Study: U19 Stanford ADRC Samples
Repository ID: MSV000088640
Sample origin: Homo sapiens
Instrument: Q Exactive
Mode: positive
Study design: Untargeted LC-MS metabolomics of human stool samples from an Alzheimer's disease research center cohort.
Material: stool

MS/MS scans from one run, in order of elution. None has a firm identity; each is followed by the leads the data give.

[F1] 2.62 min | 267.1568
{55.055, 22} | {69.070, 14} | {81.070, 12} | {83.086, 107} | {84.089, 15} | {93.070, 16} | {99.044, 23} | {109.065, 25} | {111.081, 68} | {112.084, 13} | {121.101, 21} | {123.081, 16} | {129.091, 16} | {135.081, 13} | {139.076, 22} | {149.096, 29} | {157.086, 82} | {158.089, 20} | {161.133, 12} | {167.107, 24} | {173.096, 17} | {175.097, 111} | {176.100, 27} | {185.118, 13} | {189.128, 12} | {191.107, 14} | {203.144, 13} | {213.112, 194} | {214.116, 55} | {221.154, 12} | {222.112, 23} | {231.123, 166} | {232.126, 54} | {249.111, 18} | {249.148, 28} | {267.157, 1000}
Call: Ion C13H24NaO4+, likely [M+Na]+ of C13H24O4; structure open.

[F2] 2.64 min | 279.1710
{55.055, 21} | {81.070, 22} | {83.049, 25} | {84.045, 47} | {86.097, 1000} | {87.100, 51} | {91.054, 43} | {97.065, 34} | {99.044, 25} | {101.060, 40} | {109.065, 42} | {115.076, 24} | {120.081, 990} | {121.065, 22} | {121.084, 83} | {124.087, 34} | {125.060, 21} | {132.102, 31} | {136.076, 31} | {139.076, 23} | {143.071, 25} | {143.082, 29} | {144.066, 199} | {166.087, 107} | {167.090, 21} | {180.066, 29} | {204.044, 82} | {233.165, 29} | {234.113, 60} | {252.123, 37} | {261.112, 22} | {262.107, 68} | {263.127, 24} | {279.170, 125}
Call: Tentatively H-Leu-Phe-OH, CC(C)CC(N)C(=O)NC(Cc1ccccc1)C(=O)O or a related isomer (C15H22N2O3, [M+H]+). Class: Carboxylic acids and derivatives. Estimated probability 0.59.
Structure candidates for C15H22N2O3 [M+H]+, most likely first: H-Leu-Phe-OH, CC(C)CC(N)C(=O)NC(Cc1ccccc1)C(=O)O: 0.09 | H-Phe-Leu-OH, CC(C)CC(NC(=O)C(N)Cc1ccccc1)C(=O)O: 0.06 | H-Ile-Phe, CCC(C)C(N)C(=O)NC(Cc1ccccc1)C(=O)O: 0.05 | something else: 0.80
Peak formulas, by exact mass: m/z 279.170 C15H23N2O3+ (precursor) | m/z 234.113 C13H16NO3+ (loss of C2H7N) | m/z 166.087 C9H12NO2+ (loss of C6H11NO) | m/z 144.066 C6H10NO3+ (loss of C9H13N) | m/z 120.081 C8H10N+ (loss of C7H13NO3) | m/z 109.065 C7H9O+ (loss of C8H14N2O2) | m/z 101.060 C5H9O2+ (loss of C10H14N2O) | m/z 91.054 C7H7+ (loss of C8H16N2O3) | m/z 86.097 C5H12N+ (loss of C10H11NO3) | m/z 84.045 C4H6NO+ (loss of C11H17NO2)

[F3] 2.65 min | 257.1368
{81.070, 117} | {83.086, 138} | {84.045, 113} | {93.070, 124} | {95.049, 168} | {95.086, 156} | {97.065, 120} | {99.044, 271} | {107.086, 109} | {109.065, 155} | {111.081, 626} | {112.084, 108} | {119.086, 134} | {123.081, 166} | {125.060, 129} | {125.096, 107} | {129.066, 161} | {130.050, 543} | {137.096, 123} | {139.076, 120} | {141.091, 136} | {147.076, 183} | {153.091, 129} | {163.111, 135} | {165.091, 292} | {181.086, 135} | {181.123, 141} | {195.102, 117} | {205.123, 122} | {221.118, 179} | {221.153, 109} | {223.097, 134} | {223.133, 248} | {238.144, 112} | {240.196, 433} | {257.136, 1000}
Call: Small ions: 141.091 C8H13O2+, 139.076 C8H11O2+, 137.096 C9H13O+, 125.096 C8H13O+, 125.060 C7H9O2+, 123.081 C8H11O+, 119.086 C9H11+, 111.081 C7H11O+, 109.065 C7H9O+, 107.086 C8H11+, 99.044 C5H7O2+, 97.065 C6H9O+, 95.086 C7H11+, 95.049 C6H7O+, 93.070 C7H9+, 84.045 C4H6NO+, 83.086 C6H11+, 81.070 C6H9+.

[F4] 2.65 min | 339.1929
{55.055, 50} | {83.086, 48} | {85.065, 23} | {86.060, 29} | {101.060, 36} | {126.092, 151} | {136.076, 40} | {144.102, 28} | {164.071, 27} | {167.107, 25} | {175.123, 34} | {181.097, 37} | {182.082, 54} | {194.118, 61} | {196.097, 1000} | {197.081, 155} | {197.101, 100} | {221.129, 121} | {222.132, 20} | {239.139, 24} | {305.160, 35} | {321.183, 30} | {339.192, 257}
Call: Ion formula probably C17H27N2O5+. This scan alone may not settle the call. Estimated probability 0.62.
Peak formulas, by exact mass: m/z 339.192 C17H27N2O5+ (precursor) | m/z 221.129 C12H17N2O2+ (loss of C5H10O3) | m/z 197.081 C10H13O4+ (loss of C7H14N2O) | m/z 196.097 C10H14NO3+ (loss of C7H13NO2) | m/z 194.118 C11H16NO2+ (loss of C6H11NO3) | m/z 182.082 C9H12NO3+ (loss of C8H15NO2) | m/z 136.076 C8H10NO+ | m/z 126.092 C7H12NO+ | m/z 83.086 C6H11+ | m/z 55.055 C4H7+

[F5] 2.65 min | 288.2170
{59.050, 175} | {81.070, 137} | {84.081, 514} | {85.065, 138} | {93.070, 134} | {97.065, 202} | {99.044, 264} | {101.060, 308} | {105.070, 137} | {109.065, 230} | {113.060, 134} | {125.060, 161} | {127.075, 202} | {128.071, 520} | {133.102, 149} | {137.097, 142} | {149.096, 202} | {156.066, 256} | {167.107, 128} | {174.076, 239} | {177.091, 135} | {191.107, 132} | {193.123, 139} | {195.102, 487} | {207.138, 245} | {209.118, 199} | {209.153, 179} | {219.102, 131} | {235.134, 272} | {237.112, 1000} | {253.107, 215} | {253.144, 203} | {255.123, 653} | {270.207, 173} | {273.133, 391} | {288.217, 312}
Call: Ion formula probably C15H30NO4+. This scan alone may not settle the call. Estimated probability 0.84.
Peak formulas, by exact mass: m/z 288.217 C15H30NO4+ (precursor) | m/z 270.207 C15H28NO3+ (loss of H2O) | m/z 209.153 C13H21O2+ (loss of C2H9NO2) | m/z 207.138 C13H19O2+ (loss of C2H11NO2) | m/z 193.123 C12H17O2+ (loss of C3H13NO2) | m/z 174.076 C7H12NO4+ (loss of C8H18) | m/z 156.066 C7H10NO3+ (loss of C8H20O) | m/z 149.096 C10H13O+ (loss of C5H17NO3) | m/z 137.097 C9H13O+ (loss of C6H17NO3) | m/z 133.102 C10H13+ (loss of C5H17NO4) | m/z 127.075 C7H11O2+ (loss of C8H19NO2) | m/z 125.060 C7H9O2+ (loss of C8H21NO2) | m/z 113.060 C6H9O2+ (loss of C9H21NO2) | m/z 109.065 C7H9O+ (loss of C8H21NO3) | m/z 105.070 C8H9+ (loss of C7H21NO4) | m/z 101.060 C5H9O2+ (loss of C10H21NO2) | m/z 99.044 C5H7O2+ (loss of C10H23NO2) | m/z 97.065 C6H9O+ (loss of C9H21NO3) | m/z 93.070 C7H9+ (loss of C8H21NO4) | m/z 85.065 C5H9O+ | m/z 81.070 C6H9+ | m/z 59.050 C3H7O+

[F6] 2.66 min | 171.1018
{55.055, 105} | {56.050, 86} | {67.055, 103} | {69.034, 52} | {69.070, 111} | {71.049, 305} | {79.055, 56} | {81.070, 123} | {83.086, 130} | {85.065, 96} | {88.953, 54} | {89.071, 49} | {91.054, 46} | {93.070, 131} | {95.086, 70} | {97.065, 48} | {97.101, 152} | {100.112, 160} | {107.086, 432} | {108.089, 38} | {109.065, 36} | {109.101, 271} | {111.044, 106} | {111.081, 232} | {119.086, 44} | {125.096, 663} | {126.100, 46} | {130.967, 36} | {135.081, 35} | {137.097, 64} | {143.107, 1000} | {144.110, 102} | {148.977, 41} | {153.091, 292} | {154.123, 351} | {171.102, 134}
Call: Ion C9H15O3+, likely [M+H]+ of C9H14O3; structure open. Estimated probability 0.85.
Structure candidates for C9H14O3 [M+H]+, most likely first: 3-butyl-5-hydroxy-5-methylfuran-2-one, CCCCC1=CC(C)(O)OC1=O: 0.12 | 4-butyl-3-hydroxy-2-methyl-2H-furan-5-one, CCCCC1=C(O)C(C)OC1=O: 0.04 | 5-pentanoyloxolan-2-one, CCCCC(=O)C1CCC(=O)O1: 0.04 | something else: 0.80
Peak formulas, by exact mass: m/z 171.102 C9H15O3+ (precursor) | m/z 153.091 C9H13O2+ (loss of H2O) | m/z 143.107 C8H15O2+ (loss of CO) | m/z 125.096 C8H13O+ (loss of CH2O2) | m/z 111.081 C7H11O+ (loss of C2H4O2) | m/z 111.044 C6H7O2+ (loss of C3H8O) | m/z 109.101 C8H13+ (loss of CH2O3) | m/z 107.086 C8H11+ (loss of CH2O2 + H2O) | m/z 97.101 C7H13+ (loss of C2H2O3) | m/z 97.065 C6H9O+ (loss of C3H6O2) | m/z 95.086 C7H11+ (loss of C2H4O3) | m/z 93.070 C7H9+ (loss of C2H6O3) | m/z 91.054 C7H7+ (loss of C2H8O3) | m/z 85.065 C5H9O+ (loss of C4H6O2) | m/z 83.086 C6H11+ (loss of C3H4O3) | m/z 81.070 C6H9+ (loss of C3H6O3) | m/z 79.055 C6H7+ (loss of C3H8O3) | m/z 71.049 C4H7O+ (loss of C5H8O2) | m/z 69.070 C5H9+ (loss of C4H6O3) | m/z 69.034 C4H5O+ (loss of C5H10O2) | m/z 67.055 C5H7+ (loss of C4H8O3) | m/z 55.055 C4H7+ (loss of C5H8O3)

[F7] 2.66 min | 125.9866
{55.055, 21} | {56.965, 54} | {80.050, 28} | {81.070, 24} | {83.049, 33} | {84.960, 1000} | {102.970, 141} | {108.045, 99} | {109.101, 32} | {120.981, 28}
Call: Likely calcium adduct ion: CaC3H4NO2+. Estimated probability 0.65.

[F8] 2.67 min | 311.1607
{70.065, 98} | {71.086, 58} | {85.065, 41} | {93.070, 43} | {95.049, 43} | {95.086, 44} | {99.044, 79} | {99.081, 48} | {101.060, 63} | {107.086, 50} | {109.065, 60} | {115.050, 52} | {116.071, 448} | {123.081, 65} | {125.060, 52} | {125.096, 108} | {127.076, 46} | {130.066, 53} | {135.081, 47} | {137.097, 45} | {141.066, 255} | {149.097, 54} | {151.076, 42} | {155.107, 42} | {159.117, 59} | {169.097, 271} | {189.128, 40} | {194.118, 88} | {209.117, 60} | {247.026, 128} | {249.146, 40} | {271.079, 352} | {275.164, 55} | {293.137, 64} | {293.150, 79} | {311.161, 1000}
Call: Ion formula probably C15H23N2O5+. This spectrum alone may not be enough to confirm it. Estimated probability 0.65.
Peak formulas, by exact mass: m/z 311.161 C15H23N2O5+ (precursor) | m/z 293.150 C15H21N2O4+ (loss of H2O) | m/z 209.117 C12H17O3+ (loss of C3H6N2O2) | m/z 194.118 C11H16NO2+ (loss of C4H7NO3) | m/z 189.128 C13H17O+ (loss of C2H6N2O4) | m/z 169.097 C8H13N2O2+ (loss of C7H10O3) | m/z 159.117 C12H15+ (loss of C3H8N2O5) | m/z 155.107 C9H15O2+ (loss of C6H8N2O3) | m/z 151.076 C9H11O2+ (loss of C6H12N2O3) | m/z 149.097 C10H13O+ (loss of C5H10N2O4) | m/z 141.066 C6H9N2O2+ (loss of C9H14O3) | m/z 137.097 C9H13O+ (loss of C6H10N2O4) | m/z 135.081 C9H11O+ (loss of C6H12N2O4) | m/z 130.066 C9H8N+ (loss of C6H15NO5) | m/z 127.076 C7H11O2+ (loss of C8H12N2O3) | m/z 125.096 C8H13O+ (loss of C7H10N2O4) | m/z 125.060 C7H9O2+ (loss of C8H14N2O3) | m/z 123.081 C8H11O+ (loss of C7H12N2O4) | m/z 116.071 C5H10NO2+ (loss of C10H13NO3) | m/z 115.050 C4H7N2O2+ (loss of C11H16O3) | m/z 109.065 C7H9O+ | m/z 107.086 C8H11+ | m/z 101.060 C5H9O2+ | m/z 99.081 C6H11O+ | m/z 99.044 C5H7O2+ | m/z 95.086 C7H11+ | m/z 95.049 C6H7O+ | m/z 93.070 C7H9+ | m/z 85.065 C5H9O+ | m/z 71.086 C5H11+ | m/z 70.065 C4H8N+

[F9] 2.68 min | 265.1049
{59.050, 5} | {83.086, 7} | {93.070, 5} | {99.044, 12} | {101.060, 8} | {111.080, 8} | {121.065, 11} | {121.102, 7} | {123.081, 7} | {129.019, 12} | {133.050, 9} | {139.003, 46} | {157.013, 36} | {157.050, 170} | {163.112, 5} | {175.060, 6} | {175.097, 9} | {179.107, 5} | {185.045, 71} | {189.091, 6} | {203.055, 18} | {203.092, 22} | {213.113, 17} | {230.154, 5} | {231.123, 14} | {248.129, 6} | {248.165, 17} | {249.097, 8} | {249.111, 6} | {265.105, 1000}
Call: Ion C12H18NaO5+, likely [M+Na]+ of C12H18O5; structure open. This scan alone may not settle the call. Estimated probability 0.77.
Peak formulas, by exact mass: m/z 265.105 C12H18NaO5+ (precursor) | m/z 213.113 C11H17O4+ (loss of CHNaO) | m/z 203.092 C9H15O5+ (loss of C3H3Na) | m/z 185.045 C8H9O5+ (loss of C4H9Na) | m/z 175.097 C8H15O4+ (loss of C4H3NaO) | m/z 157.050 C7H9O4+ (loss of C5H9NaO) | m/z 157.013 C6H5O5+ (loss of C6H13Na) | m/z 133.050 C5H9O4+ (loss of C7H9NaO) | m/z 129.019 C5H5O4+ (loss of C7H13NaO) | m/z 121.102 C9H13+ (loss of C3H5NaO5) | m/z 121.065 C8H9O+ (loss of C4H9NaO4) | m/z 111.080 C7H11O+ (loss of C5H7NaO4) | m/z 101.060 C5H9O2+ (loss of C7H9NaO3) | m/z 99.044 C5H7O2+ (loss of C7H11NaO3) | m/z 83.086 C6H11+ (loss of C6H7NaO5)

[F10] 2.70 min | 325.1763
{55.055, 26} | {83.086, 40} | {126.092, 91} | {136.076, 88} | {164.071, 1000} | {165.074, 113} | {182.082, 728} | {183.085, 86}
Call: Ion C16H25N2O5+, likely [M+H]+ of C16H24N2O5; structure open. This scan alone may not settle the call. Estimated probability 0.70.
Peak formulas, by exact mass: m/z 182.082 C9H12NO3+ (loss of C7H13NO2) | m/z 164.071 C9H10NO2+ (loss of C7H15NO3) | m/z 136.076 C8H10NO+ (loss of C8H15NO4) | m/z 126.092 C7H12NO+ (loss of C9H13NO4)

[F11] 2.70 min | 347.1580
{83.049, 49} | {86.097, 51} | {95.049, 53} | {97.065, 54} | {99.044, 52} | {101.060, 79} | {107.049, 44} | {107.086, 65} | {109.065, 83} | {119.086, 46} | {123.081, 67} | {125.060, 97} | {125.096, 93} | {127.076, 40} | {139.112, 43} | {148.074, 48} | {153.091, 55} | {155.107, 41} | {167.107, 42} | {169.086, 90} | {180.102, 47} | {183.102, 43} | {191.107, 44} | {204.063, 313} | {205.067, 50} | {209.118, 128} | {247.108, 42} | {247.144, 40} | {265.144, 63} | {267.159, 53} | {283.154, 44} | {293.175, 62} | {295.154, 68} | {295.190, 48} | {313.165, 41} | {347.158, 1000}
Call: Candidate ion formulas, none certain: C16H24N2NaO5+ 0.10. Small ions: 155.107 C9H15O2+, 153.091 C9H13O2+, 139.112 C9H15O+, 127.076 C7H11O2+, 125.096 C8H13O+, 125.060 C7H9O2+, 123.081 C8H11O+, 119.086 C9H11+, 109.065 C7H9O+, 107.086 C8H11+, 107.049 C7H7O+, 101.060 C5H9O2+, 99.044 C5H7O2+, 97.065 C6H9O+, 95.049 C6H7O+, 86.097 C5H12N+, 83.049 C5H7O+.

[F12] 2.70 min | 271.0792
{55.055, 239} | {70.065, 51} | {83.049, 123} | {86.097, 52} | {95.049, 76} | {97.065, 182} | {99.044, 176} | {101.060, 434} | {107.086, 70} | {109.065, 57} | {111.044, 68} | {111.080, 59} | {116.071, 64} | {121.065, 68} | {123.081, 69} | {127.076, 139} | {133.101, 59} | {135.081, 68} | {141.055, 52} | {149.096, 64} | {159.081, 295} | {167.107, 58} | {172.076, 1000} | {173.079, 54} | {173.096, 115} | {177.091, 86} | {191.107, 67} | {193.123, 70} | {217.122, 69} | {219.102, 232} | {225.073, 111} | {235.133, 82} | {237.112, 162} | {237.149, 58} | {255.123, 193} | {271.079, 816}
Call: Ion formula C10H16NaO7+; adduct and structure open. This scan alone may not settle the call.

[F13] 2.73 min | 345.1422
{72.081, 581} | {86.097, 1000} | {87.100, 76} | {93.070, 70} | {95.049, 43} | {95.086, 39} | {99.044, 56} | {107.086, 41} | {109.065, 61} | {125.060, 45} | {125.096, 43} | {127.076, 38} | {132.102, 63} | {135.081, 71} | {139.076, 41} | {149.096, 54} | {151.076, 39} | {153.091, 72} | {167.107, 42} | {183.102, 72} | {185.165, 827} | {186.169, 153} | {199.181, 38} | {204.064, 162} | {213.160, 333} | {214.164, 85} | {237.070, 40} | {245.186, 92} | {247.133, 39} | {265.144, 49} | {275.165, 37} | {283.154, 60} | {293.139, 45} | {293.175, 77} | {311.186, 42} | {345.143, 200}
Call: Ion formula probably C16H22N2NaO5+. This ion alone may not settle the call. Estimated probability 0.66.
Peak formulas, by exact mass: m/z 345.143 C16H22N2NaO5+ (precursor) | m/z 293.139 C16H21O5+ (loss of HN2Na) | m/z 265.144 C15H21O4+ (loss of CHN2NaO) | m/z 204.064 C9H11NNaO3+ (loss of C7H11NO2) | m/z 183.102 C10H15O3+ (loss of C6H7N2NaO2) | m/z 167.107 C10H15O2+ (loss of C6H7N2NaO3) | m/z 153.091 C9H13O2+ (loss of C7H9N2NaO3) | m/z 149.096 C10H13O+ (loss of C6H9N2NaO4) | m/z 139.076 C8H11O2+ | m/z 135.081 C9H11O+ | m/z 132.102 C6H14NO2+ | m/z 125.096 C8H13O+ | m/z 125.060 C7H9O2+ | m/z 109.065 C7H9O+ | m/z 107.086 C8H11+ | m/z 99.044 C5H7O2+ | m/z 95.049 C6H7O+ | m/z 93.070 C7H9+ | m/z 86.097 C5H12N+ | m/z 72.081 C4H10N+

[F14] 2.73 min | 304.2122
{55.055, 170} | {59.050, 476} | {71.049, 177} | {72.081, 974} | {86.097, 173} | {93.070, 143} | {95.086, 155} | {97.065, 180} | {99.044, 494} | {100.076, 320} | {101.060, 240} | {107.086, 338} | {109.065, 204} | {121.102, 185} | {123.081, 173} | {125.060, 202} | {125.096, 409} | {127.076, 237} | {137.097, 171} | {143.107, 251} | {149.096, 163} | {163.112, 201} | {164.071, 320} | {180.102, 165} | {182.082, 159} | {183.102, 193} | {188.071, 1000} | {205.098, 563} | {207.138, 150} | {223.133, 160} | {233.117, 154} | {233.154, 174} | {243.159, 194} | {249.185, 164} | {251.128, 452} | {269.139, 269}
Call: Ion C15H30NO5+, likely [M+H]+ of C15H29NO5; structure open. This scan alone may not settle the call. Estimated probability 0.79.
Peak formulas, by exact mass: m/z 243.159 C13H23O4+ (loss of C2H7NO) | m/z 233.154 C15H21O2+ (loss of H9NO3) | m/z 223.133 C13H19O3+ (loss of C2H11NO2) | m/z 207.138 C13H19O2+ (loss of C2H11NO3) | m/z 164.071 C9H10NO2+ (loss of C6H20O3) | m/z 163.112 C11H15O+ (loss of C4H15NO4) | m/z 149.096 C10H13O+ (loss of C5H17NO4) | m/z 143.107 C8H15O2+ (loss of C7H15NO3) | m/z 137.097 C9H13O+ (loss of C6H17NO4) | m/z 127.076 C7H11O2+ (loss of C8H19NO3) | m/z 125.096 C8H13O+ (loss of C7H17NO4) | m/z 125.060 C7H9O2+ (loss of C8H21NO3) | m/z 123.081 C8H11O+ (loss of C7H19NO4) | m/z 121.102 C9H13+ (loss of C6H17NO5) | m/z 109.065 C7H9O+ (loss of C8H21NO4) | m/z 107.086 C8H11+ (loss of C7H19NO5) | m/z 101.060 C5H9O2+ | m/z 100.076 C5H10NO+ | m/z 99.044 C5H7O2+ | m/z 97.065 C6H9O+ | m/z 95.086 C7H11+ | m/z 93.070 C7H9+ | m/z 86.097 C5H12N+ | m/z 72.081 C4H10N+ | m/z 71.049 C4H7O+ | m/z 59.050 C3H7O+ | m/z 55.055 C4H7+

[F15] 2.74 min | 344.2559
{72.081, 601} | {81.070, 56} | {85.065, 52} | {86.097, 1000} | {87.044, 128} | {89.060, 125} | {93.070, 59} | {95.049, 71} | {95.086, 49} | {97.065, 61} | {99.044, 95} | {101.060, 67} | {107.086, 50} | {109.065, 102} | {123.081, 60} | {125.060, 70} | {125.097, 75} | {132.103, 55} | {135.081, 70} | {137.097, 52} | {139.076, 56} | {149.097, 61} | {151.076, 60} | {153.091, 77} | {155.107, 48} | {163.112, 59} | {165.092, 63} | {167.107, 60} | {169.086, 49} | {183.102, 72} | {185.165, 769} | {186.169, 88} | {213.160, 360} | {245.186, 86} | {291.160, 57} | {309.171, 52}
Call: Tentatively Val-Leu-Ile, CCC(C)C(NC(=O)C(CC(C)C)NC(=O)C(N)C(C)C)C(=O)O or a related isomer (C17H33N3O4, [M+H]+). Class: Polypeptides. Estimated probability 0.51.
Structure candidates for C17H33N3O4 [M+H]+, most likely first: Val-Ile-Ile, CCC(C)C(NC(=O)C(NC(=O)C(N)C(C)C)C(C)CC)C(=O)O: 0.06 | Val-Ile-Leu, CCC(C)C(NC(=O)C(N)C(C)C)C(=O)NC(CC(C)C)C(=O)O: 0.04 | Val-Leu-Ile, CCC(C)C(NC(=O)C(CC(C)C)NC(=O)C(N)C(C)C)C(=O)O: 0.03 | something else: 0.87
Peak formulas, by exact mass: m/z 245.186 C12H25N2O3+ (loss of C5H9NO) | m/z 213.160 C11H21N2O2+ (loss of C6H13NO2) | m/z 185.165 C10H21N2O+ (loss of C7H13NO3) | m/z 183.102 C10H15O3+ (loss of C7H19N3O) | m/z 169.086 C9H13O3+ (loss of C8H21N3O) | m/z 167.107 C10H15O2+ (loss of C7H19N3O2) | m/z 165.092 C10H13O2+ (loss of C7H21N3O2) | m/z 163.112 C11H15O+ (loss of C6H19N3O3) | m/z 155.107 C9H15O2+ (loss of C8H19N3O2) | m/z 153.091 C9H13O2+ (loss of C8H21N3O2) | m/z 151.076 C9H11O2+ (loss of C8H23N3O2) | m/z 149.097 C10H13O+ (loss of C7H21N3O3) | m/z 139.076 C8H11O2+ | m/z 137.097 C9H13O+ | m/z 135.081 C9H11O+ | m/z 132.103 C6H14NO2+ | m/z 125.097 C8H13O+ | m/z 125.060 C7H9O2+ | m/z 123.081 C8H11O+ | m/z 109.065 C7H9O+ | m/z 107.086 C8H11+ | m/z 101.060 C5H9O2+ | m/z 99.044 C5H7O2+ | m/z 97.065 C6H9O+ | m/z 95.086 C7H11+ | m/z 95.049 C6H7O+ | m/z 93.070 C7H9+ | m/z 87.044 C4H7O2+ | m/z 86.097 C5H12N+ | m/z 85.065 C5H9O+ | m/z 81.070 C6H9+ | m/z 72.081 C4H10N+

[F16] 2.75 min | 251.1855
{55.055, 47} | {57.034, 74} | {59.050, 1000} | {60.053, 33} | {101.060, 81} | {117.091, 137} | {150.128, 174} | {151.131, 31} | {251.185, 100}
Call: Tentatively Tetrapropylene glycol, CC(O)COC(C)COC(C)COC(C)CO (C12H26O5, [M+H]+). Class: Organooxygen compounds. Estimated probability 0.51.
Structure candidates for C12H26O5 [M+H]+, most likely first: Tetrapropylene glycol, CC(O)COC(C)COC(C)COC(C)CO: 0.51 | CC(O)COCC(C)OC(C)COCC(C)O: 0.07 | 1-[2-[2-(2-hydroxypropoxy)propoxy]propoxy]propan-2-ol, CC(O)COCC(C)OCC(C)OCC(C)O: 0.06 | 3-[3-[3-(3-hydroxypropoxy)propoxy]propoxy]propan-1-ol, OCCCOCCCOCCCOCCCO: 0.04 | something else: 0.32
Peak formulas, by exact mass: m/z 251.185 C12H27O5+ (precursor) | m/z 117.091 C6H13O2+ (loss of C6H14O3) | m/z 101.060 C5H9O2+ (loss of C7H18O3) | m/z 59.050 C3H7O+ (loss of C9H20O4) | m/z 57.034 C3H5O+ (loss of C9H22O4) | m/z 55.055 C4H7+ (loss of C8H20O5)
